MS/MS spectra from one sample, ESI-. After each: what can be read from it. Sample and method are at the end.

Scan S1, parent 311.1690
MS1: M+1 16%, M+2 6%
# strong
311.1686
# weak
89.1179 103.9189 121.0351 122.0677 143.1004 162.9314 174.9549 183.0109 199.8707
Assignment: Best ion formula, uncertain: C17H27O3S-. A better scan would help confirm this. Retention 10.0 min. CE 30.

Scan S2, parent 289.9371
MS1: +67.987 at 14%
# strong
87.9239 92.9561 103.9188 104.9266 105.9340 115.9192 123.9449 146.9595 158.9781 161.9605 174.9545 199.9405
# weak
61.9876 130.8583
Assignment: Likely inorganic or metal-containing ion. Estimated probability 0.80. Retention 10.1 min. CE 30.

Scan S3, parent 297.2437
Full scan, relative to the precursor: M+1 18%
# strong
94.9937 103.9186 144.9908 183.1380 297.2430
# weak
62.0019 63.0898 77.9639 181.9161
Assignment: Best ion formula, uncertain: C18H33O3-. Retention 10.3 min. CE 30.

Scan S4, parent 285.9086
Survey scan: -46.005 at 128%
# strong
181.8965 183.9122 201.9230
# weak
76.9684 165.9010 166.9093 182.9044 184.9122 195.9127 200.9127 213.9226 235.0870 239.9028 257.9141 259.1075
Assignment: Likely inorganic or metal-containing ion. Estimated probability 0.80. Retention 10.4 min. CE 30.

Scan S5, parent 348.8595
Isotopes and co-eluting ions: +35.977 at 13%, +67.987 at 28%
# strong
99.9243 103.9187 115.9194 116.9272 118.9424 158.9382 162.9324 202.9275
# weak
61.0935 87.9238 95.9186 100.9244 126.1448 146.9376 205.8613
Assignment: Likely inorganic or metal-containing ion. Estimated probability 0.80. Retention 10.5 min. CE 30.

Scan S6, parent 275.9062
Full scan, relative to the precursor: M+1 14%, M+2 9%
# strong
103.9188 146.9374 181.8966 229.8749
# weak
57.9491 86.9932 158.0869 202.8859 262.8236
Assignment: Likely inorganic or metal-containing ion. Estimated probability 0.80. Retention 11.0 min. CE 30.

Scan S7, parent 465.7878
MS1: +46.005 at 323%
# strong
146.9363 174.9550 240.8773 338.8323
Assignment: Likely inorganic or metal-containing ion. Estimated probability 0.65. Retention 11.3 min. CE 30.

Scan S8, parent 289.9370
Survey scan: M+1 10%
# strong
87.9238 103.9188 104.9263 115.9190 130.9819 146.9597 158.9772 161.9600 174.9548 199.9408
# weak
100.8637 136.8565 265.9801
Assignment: Likely inorganic or metal-containing ion. Estimated probability 0.80. Retention 11.6 min. CE 30.

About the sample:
Source given for the study: Reticulitermes speratus
Instrument: Q Exactive
Sample metadata: tissue: King food; isolate: KF_MT552; organism: Reticulitermes speratus
